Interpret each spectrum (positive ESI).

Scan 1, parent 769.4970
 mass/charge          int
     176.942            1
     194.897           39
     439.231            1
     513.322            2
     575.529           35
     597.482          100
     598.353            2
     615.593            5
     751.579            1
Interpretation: Tentative composition C40H75NaO10P+. This ion alone may not settle the call. tR 41.9 min.

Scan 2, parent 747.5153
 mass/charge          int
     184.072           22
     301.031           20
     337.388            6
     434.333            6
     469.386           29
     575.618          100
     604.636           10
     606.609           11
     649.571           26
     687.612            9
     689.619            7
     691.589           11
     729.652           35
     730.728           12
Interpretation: Tentative composition C40H76O10P+. This scan alone may not settle the call. Much of the strong signal is not assigned to this ion. tR 41.9 min.

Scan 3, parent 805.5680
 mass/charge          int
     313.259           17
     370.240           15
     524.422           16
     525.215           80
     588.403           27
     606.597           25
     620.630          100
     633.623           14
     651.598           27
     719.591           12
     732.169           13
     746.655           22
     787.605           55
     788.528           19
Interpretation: Tentative composition C42H82N2O10P+. tR 42.2 min.

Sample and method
Organism: Mus musculus
Mass spectrometer: LTQ Orbitrap Velos Pro
Time: 1 days
Material: lung
Method: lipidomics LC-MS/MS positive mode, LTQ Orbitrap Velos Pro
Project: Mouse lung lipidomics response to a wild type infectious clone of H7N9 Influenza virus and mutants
Keywords: omics, lipidomics, H7N9
Repository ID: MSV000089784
